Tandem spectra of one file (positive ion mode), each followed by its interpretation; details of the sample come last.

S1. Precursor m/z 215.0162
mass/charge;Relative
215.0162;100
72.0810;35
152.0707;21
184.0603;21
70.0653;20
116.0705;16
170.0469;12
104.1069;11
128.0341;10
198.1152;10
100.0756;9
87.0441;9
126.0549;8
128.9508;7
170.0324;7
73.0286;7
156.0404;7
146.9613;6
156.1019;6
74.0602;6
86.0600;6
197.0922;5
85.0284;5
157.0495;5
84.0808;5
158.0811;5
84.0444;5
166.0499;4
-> Fragments with one fitting formula: 87.0441 C4H7O2+, 85.0284 C4H5O2+, 73.0286 C3H5O2+. No formula scored well. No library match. tR 19 s.

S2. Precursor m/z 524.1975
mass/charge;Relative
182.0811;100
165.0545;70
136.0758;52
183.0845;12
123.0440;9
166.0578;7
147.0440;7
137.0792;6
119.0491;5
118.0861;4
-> Candidate ion formulas, none certain: C21H34NO14+ 0.57. Top candidate: [M+NH4]+ of C21H30O14. Assuming C21H34NO14+: fragments: 182.0811 C9H12NO3+, 165.0545 C9H9O3+, 147.0440 C9H7O2+, 123.0440 C7H7O2+, 119.0491 C8H7O+. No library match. tR 20 s.

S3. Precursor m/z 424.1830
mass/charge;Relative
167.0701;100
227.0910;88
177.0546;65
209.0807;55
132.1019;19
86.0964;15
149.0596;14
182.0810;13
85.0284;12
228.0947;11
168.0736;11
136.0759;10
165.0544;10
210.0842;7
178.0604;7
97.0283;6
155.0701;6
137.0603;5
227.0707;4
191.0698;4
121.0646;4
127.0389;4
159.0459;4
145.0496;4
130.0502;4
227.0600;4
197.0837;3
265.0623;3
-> [M+NH4]+ of C17H26O11; a weak lead is COc1cc(C(O)C(CO)OC2OC(CO)C(O)C(O)C2O)cc(OC)c1O or something close to it. tR 21 s.
Ranked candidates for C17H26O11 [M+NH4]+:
  COc1cc(C(O)C(O)CO)cc(OC)c1OC1OC(CO)C(O)C(O)C1O 0.15
  COc1cc(C(O)C(CO)OC2OC(CO)C(O)C(O)C2O)cc(OC)c1O 0.13
  COc1cc(C(OC2OC(CO)C(O)C(O)C2O)C(O)CO)cc(OC)c1O 0.12
  COc1cc(C(O)C(O)COC2OC(CO)C(O)C(O)C2O)cc(OC)c1O 0.03
  none of these 0.57
Annotated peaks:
  227.0910 C11H15O5+
  227.0707 C14H11O3+
  209.0807 C11H13O4+
  191.0698 C11H11O3+
  182.0810 C9H12NO3+
  177.0546 C10H9O3+
  167.0701 C9H11O3+
  165.0544 C9H9O3+
  155.0701 C8H11O3+
  149.0596 C9H9O2+
  137.0603 C8H9O2+
  127.0389 C6H7O3+
  121.0646 C8H9O+
  97.0283 C5H5O2+
  85.0284 C4H5O2+

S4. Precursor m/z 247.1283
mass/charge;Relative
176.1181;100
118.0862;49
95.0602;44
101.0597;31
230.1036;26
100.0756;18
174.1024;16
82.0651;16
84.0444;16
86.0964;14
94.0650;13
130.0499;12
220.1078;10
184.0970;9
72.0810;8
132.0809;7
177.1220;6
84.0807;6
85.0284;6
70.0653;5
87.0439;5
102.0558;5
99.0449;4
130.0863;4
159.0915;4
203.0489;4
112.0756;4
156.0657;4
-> Tentative composition C10H19N2O5+. tR 22 s.
Ranked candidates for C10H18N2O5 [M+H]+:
  gamma-glutamylvaline, CC(C)C(NC(=O)CCC(N)C(=O)O)C(=O)O 0.18
  2-amino-5-[[(1S)-1-carboxybutyl]amino]-5-oxopentanoic acid, CCCC(NC(=O)CCC(N)C(=O)O)C(=O)O 0.10
  2-amino-5-(4-carboxybutylamino)-5-oxopentanoic acid, NC(CCC(=O)NCCCCC(=O)O)C(=O)O (in silico) 0.05
  none of these 0.67
Annotated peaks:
  230.1036 C10H16NO5+ (loss of NH3)
  184.0970 C9H14NO3+ (loss of CH5NO2)
  132.0809 C9H10N+
  130.0863 C6H12NO2+
  130.0499 C5H8NO3+
  118.0862 C5H12NO2+
  102.0558 C4H8NO2+
  101.0597 C5H9O2+
  100.0756 C5H10NO+
  99.0449 C5H7O2+
  95.0602 C5H7N2+
  94.0650 C6H8N+
  87.0439 C4H7O2+
  86.0964 C5H12N+
  85.0284 C4H5O2+
  84.0807 C5H10N+
  84.0444 C4H6NO+
  82.0651 C5H8N+
  72.0810 C4H10N+
  70.0653 C4H8N+

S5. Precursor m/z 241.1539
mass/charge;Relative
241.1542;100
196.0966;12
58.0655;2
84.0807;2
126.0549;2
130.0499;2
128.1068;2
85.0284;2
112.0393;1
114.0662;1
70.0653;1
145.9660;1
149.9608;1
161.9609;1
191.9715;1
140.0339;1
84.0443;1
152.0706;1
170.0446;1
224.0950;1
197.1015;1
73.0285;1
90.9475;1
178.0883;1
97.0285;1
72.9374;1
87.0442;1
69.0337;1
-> Tentative composition C12H21N2O3+. A better scan would help confirm this. tR 19 s.
Annotated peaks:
  241.1542 precursor
  196.0966 C10H14NO3+ (loss of C2H7N)
  152.0706 C8H10NO2+ (loss of C4H11NO)
  140.0339 C6H6NO3+
  130.0499 C5H8NO3+
  128.1068 C7H14NO+
  126.0549 C6H8NO2+
  112.0393 C5H6NO2+
  97.0285 C5H5O2+
  87.0442 C4H7O2+
  85.0284 C4H5O2+
  84.0807 C5H10N+
  84.0443 C4H6NO+
  73.0285 C3H5O2+
  70.0653 C4H8N+
  69.0337 C4H5O+
  58.0655 C3H8N+

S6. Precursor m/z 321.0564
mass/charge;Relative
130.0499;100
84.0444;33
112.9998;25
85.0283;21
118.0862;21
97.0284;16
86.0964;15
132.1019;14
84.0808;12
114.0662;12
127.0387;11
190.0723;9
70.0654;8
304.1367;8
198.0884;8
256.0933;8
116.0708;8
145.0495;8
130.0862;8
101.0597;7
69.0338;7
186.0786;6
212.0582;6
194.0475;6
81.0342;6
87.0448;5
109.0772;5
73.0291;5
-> Fragments with one fitting formula: 130.0499 C5H8NO3+, 118.0862 C5H12NO2+, 116.0708 C5H10NO2+, 109.0772 C6H9N2+, 87.0448 C4H7O2+, 86.0964 C5H12N+, 85.0283 C4H5O2+, 84.0808 C5H10N+, 84.0444 C4H6NO+, 73.0291 C3H5O2+, 70.0654 C4H8N+. No formula scored well. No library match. tR 19 s.

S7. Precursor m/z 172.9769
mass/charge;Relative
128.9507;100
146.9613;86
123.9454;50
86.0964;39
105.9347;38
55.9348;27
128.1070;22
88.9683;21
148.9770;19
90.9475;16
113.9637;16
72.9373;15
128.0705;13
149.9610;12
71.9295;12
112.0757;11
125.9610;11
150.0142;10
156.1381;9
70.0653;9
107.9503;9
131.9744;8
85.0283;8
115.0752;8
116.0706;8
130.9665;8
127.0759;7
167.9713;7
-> Likely inorganic or metal-containing ion. tR 24 s.

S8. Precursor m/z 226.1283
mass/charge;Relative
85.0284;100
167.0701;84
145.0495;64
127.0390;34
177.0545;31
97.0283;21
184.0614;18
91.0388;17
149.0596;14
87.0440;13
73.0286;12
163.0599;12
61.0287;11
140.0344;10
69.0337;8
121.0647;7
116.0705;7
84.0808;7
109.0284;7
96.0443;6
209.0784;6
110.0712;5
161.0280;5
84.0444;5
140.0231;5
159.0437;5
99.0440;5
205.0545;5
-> [M+NH4]+ of C8H16O6; a weak lead is Eleutheroside C, CCOC1OC(CO)C(O)C(O)C1O or something close to it. tR 21 s.
Ranked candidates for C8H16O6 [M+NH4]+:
  Eleutheroside C, CCOC1OC(CO)C(O)C(O)C1O 0.57
  5-ethoxy-2-(hydroxymethyl)oxane-3,4,5-triol, CCOC1(O)COC(CO)C(O)C1O 0.05
  none of these 0.38
Annotated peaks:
  163.0599 C6H11O5+ (loss of C2H9NO)
  145.0495 C6H9O4+ (loss of C2H11NO2)
  127.0390 C6H7O3+ (loss of C2H13NO3)
  109.0284 C6H5O2+
  99.0440 C5H7O2+
  97.0283 C5H5O2+
  91.0388 C3H7O3+
  87.0440 C4H7O2+
  85.0284 C4H5O2+
  73.0286 C3H5O2+
  69.0337 C4H5O+
  61.0287 C2H5O2+

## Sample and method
Source: Homo sapiens
MS platform: Q Exactive
Study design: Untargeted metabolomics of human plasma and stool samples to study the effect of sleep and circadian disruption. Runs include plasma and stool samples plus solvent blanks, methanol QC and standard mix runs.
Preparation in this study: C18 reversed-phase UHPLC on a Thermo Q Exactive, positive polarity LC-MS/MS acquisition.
Material: feces
Method: C18 RP-UHPLC, positive mode, Q Exactive
Study: ONR HumanStudy
